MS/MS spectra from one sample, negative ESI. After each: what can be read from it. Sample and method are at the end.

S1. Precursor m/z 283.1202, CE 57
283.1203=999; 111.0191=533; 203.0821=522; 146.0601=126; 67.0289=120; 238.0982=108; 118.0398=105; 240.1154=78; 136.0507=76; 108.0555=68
Likely CYCLO(-HIS-PHE), O=C1NC(Cc2cnc[nH]2)C(=O)NC1Cc1ccccc1 or a close isomer (C15H16N4O2, [M-H]-). RT = 2.1 min.
Annotated peaks: 67.0289 C3H3N2-; 108.0555 C5H6N3-; 111.0191 C4H3N2O2-; 118.0398 C6H4N3-; 136.0507 C6H6N3O-; 146.0601 C9H8NO-; 203.0821 C11H11N2O2- (loss of C4H4N2); 238.0982 C14H12N3O- (loss of CH3NO); 283.1203 precursor
Possible structures for C15H16N4O2 [M-H]- (probability): CYCLO(-HIS-PHE), O=C1NC(Cc2cnc[nH]2)C(=O)NC1Cc1ccccc1 (0.74); none of these (0.26)

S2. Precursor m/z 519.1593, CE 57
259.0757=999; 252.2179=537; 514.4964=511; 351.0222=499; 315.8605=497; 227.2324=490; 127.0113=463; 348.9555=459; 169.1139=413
Tentatively PyroGlu-Met, CSCCC(NC(=O)C1CCC(=O)N1)C(=O)O or a related isomer (C10H16N2O4S, [2M-H]-). Class: Carboxylic acids and derivatives. Another ion of the same compound would help confirm this. RT = 2.1 min.
Annotated peaks: 348.9555 C8H5N4O8S2-; 351.0222 C12H15O8S2-

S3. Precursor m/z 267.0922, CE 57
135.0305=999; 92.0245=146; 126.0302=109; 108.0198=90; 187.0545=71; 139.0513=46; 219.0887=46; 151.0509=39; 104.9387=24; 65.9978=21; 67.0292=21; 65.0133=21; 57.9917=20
Best ion formula, uncertain: C11H15N4O2S-. The spectrum may be mixed. RT = 2.1 min.
Annotated peaks: 92.0245 C4H2N3-; 108.0198 C4H2N3O-; 126.0302 C4H4N3O2-; 135.0305 C5H3N4O-; 139.0513 C6H7N2O2-; 187.0545 C7H11N2O2S- (loss of C4H4N2); 219.0887 C10H11N4O2- (loss of CH4S)
Possible structures for C11H16N4O2S [M-H]- (probability): CSCCC1NC(=O)C(Cc2cnc[nH]2)NC1=O (in silico) (0.14); none of these (0.86)

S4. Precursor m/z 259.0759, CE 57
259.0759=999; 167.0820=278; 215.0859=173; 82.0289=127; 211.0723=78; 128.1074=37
Likely PyroGlu-Met, CSCCC(NC(=O)C1CCC(=O)N1)C(=O)O or a close isomer (C10H16N2O4S, [M-H]-). Class: Carboxylic acids and derivatives. RT = 2.1 min.
Annotated peaks: 82.0289 C4H4NO-; 128.1074 C7H14NO-; 167.0820 C8H11N2O2- (loss of C2H4O2S); 211.0723 C9H11N2O4- (loss of CH4S); 215.0859 C9H15N2O2S- (loss of CO2); 259.0759 precursor
Possible structures for C10H16N2O4S [M-H]- (probability): PyroGlu-Met, CSCCC(NC(=O)C1CCC(=O)N1)C(=O)O (0.71); none of these (0.29)

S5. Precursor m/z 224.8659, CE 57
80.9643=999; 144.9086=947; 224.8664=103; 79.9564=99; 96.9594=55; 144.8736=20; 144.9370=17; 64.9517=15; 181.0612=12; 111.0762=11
Reads as inorganic or metal-containing ion. RT = 2.1 min

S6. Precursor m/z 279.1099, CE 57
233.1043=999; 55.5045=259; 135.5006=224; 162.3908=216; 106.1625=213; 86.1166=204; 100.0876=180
Ion formula C12H15N4O4-; adduct and structure open. This scan alone may not settle the call. RT = 2.1 min.
Annotated peaks: 100.0876 C4H10N3-; 233.1043 C11H13N4O2- (loss of CH2O2)

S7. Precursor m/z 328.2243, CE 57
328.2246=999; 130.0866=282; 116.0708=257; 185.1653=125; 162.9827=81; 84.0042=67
Likely formula C16H31N3O4 ([M-H]-, ion C16H30N3O4-). This scan alone may not settle the call. RT = 2.1 min.
Annotated peaks: 116.0708 C5H10NO2-; 130.0866 C6H12NO2-; 185.1653 C10H21N2O-; 328.2246 precursor
Possible structures for C16H31N3O4 [M-H]- (probability): Val-Val-Ile, CCC(C)C(NC(=O)C(NC(=O)C(N)C(C)C)C(C)C)C(=O)O (0.09); Val-Val-Leu, CC(C)CC(NC(=O)C(NC(=O)C(N)C(C)C)C(C)C)C(=O)O (0.08); none of these (0.83)

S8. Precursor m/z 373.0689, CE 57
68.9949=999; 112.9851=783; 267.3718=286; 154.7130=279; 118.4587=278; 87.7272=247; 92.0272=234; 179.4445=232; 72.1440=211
Tentatively PyroGlu-Met, CSCCC(NC(=O)C1CCC(=O)N1)C(=O)O or a related isomer (C10H16N2O4S, [M+CF3COO]-). Class: Carboxylic acids and derivatives. Another ion of the same compound would help confirm this. RT = 2.1 min.
Annotated peaks: 68.9949 CF3-

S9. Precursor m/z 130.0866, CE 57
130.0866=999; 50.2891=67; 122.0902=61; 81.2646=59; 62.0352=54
Best ion formula, uncertain: C6H12NO2-. This scan alone may not settle the call. RT = 2.1 min

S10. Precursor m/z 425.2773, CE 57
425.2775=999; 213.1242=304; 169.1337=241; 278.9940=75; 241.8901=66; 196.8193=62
Likely formula C21H38N4O5 ([M-H]-, ion C21H37N4O5-). This scan alone may not settle the call. RT = 2.1 min.
Annotated peaks: 169.1337 C9H17N2O-; 213.1242 C10H17N2O3-; 425.2775 precursor
Possible structures for C21H38N4O5 [M-H]- (probability): CC(C)CC(NC(=O)C(N)C(C)C)C(=O)N1CCCC1C(=O)NC(C(=O)O)C(C)C (0.06); CC(C)CC(N)C(=O)NC(C(=O)N1CCCC1C(=O)NC(C(=O)O)C(C)C)C(C)C (in silico) (0.03); CCC(C)C(NC(=O)C(N)C(C)C)C(=O)N1CCCC1C(=O)NC(C(=O)O)C(C)C (in silico) (0.03); none of these (0.88)

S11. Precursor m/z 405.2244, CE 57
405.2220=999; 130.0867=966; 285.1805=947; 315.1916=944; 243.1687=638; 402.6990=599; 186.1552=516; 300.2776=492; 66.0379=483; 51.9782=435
Likely formula C18H34N2O8 ([M-H]-, ion C18H33N2O8-). RT = 2.1 min.
Annotated peaks: 130.0867 C6H12NO2-; 243.1687 C12H23N2O3-; 285.1805 C14H25N2O4-; 315.1916 C15H27N2O5- (loss of C3H6O3); 405.2220 precursor

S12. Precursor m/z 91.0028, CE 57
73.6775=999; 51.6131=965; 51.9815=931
Reads as inorganic or metal-containing ion. This scan alone may not settle the call. RT = 2.1 min

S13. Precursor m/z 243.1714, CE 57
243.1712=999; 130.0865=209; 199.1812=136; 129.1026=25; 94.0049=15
Likely formula C12H24N2O3 ([M-H]-, ion C12H23N2O3-). Class: Carboxylic acids and derivatives. RT = 2.1 min.
Annotated peaks: 129.1026 C6H13N2O-; 130.0865 C6H12NO2-; 199.1812 C11H23N2O- (loss of CO2); 243.1712 precursor
Possible structures for C12H24N2O3 [M-H]- (probability): Leucylleucine, CC(C)CC(N)C(=O)NC(CC(C)C)C(=O)O (0.30); H-Leu-Ile-OH, CCC(C)C(NC(=O)C(N)CC(C)C)C(=O)O (0.13); H-Ile-Leu-OH, CCC(C)C(N)C(=O)NC(CC(C)C)C(=O)O (0.05); Isoleucylisoleucine, CCC(C)C(N)C(=O)NC(C(=O)O)C(C)CC (0.04); none of these (0.48)

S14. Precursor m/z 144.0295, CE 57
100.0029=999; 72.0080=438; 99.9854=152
Likely formula C5H7NO4 ([M-H]-, ion C5H6NO4-). RT = 2.1 min.
Annotated peaks: 72.0080 C2H2NO2- (loss of C3H4O2); 100.0029 C3H2NO3- (loss of C2H4O)

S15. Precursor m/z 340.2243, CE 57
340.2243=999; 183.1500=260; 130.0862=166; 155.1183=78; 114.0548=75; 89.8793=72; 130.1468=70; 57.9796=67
Likely diprotin A, CCC(C)C(N)C(=O)N1CCCC1C(=O)NC(C(=O)O)C(C)CC or a close isomer (C17H31N3O4, [M-H]-). RT = 2.1 min.
Annotated peaks: 114.0548 C5H8NO2-; 130.0862 C6H12NO2-; 155.1183 C8H15N2O-; 183.1500 C10H19N2O-; 340.2243 precursor
Possible structures for C17H31N3O4 [M-H]- (probability): diprotin A, CCC(C)C(N)C(=O)N1CCCC1C(=O)NC(C(=O)O)C(C)CC (0.18); Leu-Pro-Ile, CCC(C)C(NC(=O)C1CCCN1C(=O)C(N)CC(C)C)C(=O)O (0.05); none of these (0.77)

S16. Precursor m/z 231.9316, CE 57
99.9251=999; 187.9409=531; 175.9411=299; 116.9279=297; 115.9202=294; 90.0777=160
Reads as inorganic or metal-containing ion. RT = 2.1 min

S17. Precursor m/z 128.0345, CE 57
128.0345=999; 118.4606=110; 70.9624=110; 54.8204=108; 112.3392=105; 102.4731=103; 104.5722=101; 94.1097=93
Ion formula C5H6NO3-; adduct and structure open. This scan alone may not settle the call. RT = 2.1 min

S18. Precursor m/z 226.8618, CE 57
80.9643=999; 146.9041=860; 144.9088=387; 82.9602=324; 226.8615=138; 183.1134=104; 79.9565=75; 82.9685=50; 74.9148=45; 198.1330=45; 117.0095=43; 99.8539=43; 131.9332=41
Reads as inorganic or metal-containing ion. The spectrum may be mixed. RT = 2.1 min

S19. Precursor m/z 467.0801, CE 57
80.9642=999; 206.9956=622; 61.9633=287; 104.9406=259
Reads as inorganic or metal-containing ion. RT = 2.1 min

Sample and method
Acquired on: Thermo Q Exactive HF hybrid Orbitrap
Run details: treatment: Mefloquinehydrochloride; medium: Brain Heart Infusion; material: bacterial growth medium; run type: medium control; dose: 20 µM; chromatography: HILIC; ACQUITY UPLC BEH Amide (150 x 2.1mm,1.7um)
Dataset: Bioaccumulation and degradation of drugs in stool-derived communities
